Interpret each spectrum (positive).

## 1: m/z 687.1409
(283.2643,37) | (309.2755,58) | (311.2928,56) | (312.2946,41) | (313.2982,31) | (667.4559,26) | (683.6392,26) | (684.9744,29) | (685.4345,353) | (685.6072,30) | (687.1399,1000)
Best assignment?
Reads as inorganic or metal-containing ion. A better scan would help confirm this. Estimated probability 0.77. Elutes at 11.5 min.

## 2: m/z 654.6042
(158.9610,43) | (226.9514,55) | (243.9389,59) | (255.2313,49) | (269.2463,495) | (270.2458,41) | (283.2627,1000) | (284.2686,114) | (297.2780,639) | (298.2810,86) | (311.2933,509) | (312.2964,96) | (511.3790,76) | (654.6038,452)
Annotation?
Tentative composition C40H80NO5+. Elutes at 11.8 min.
Annotated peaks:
- 654.6038 C40H80NO5+ precursor
- 311.2933 C20H39O2+
- 297.2780 C19H37O2+
- 283.2627 C18H35O2+
- 269.2463 C17H33O2+
- 255.2313 C16H31O2+

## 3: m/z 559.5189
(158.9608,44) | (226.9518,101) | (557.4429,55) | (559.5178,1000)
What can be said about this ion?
Reads as inorganic or metal-containing ion. A better scan would help confirm this. Estimated probability 0.76. Elutes at 11.9 min.

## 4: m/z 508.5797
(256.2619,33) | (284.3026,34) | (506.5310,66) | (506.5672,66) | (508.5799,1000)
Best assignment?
Tentative composition C35H74N+. A better scan would help confirm this. Elutes at 12.1 min.

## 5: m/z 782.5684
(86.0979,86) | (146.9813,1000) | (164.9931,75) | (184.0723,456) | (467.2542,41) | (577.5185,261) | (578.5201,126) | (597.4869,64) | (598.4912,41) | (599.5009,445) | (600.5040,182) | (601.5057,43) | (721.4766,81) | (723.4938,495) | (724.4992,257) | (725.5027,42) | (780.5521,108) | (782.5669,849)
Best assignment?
Likely the lipid PC 34:1 (C42H82NO8P, [M+Na]+). Estimated probability 0.86. Elutes at 12.1 min.
Annotated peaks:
- 782.5669 C42H82NNaO8P+ precursor
- 723.4938 C39H73NaO8P+
- 598.4912 C33H70NNaO4P+
- 467.2542 C23H41NaO6P+
- 164.9931 C2H7NaO5P+
- 146.9813 C2H5NaO4P+

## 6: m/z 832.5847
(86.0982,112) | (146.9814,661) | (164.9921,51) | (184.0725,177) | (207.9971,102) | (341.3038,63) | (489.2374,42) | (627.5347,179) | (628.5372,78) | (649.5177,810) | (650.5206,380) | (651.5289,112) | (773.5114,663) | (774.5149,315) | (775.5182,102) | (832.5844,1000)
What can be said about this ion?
Tentative composition C46H84NNaO8P+. Estimated probability 0.77. Elutes at 12.1 min.
Annotated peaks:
- 832.5844 C46H84NNaO8P+ precursor
- 773.5114 C43H75NaO8P+
- 489.2374 C25H39NaO6P+
- 341.3038 C21H41O3+
- 207.9971 C3H8NNaO6P+
- 164.9921 C2H7NaO5P+
- 146.9814 C2H5NaO4P+

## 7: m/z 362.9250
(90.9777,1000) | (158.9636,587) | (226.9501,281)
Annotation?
Reads as inorganic or metal-containing ion. Estimated probability 0.80. Elutes at 12.2 min.

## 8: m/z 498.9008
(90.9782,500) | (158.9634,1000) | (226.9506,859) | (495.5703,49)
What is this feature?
Likely salt cluster ion: C7H3O10F6Na6+. Estimated probability 0.96. Elutes at 12.2 min.

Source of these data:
Organism: Mus musculus
Mass spectrometer: impact
Preparation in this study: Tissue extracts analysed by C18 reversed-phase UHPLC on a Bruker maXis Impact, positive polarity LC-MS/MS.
Material: uterus
Treatment: GBS colonization
Method: C18 RP-UHPLC positive maXis Impact
Keywords: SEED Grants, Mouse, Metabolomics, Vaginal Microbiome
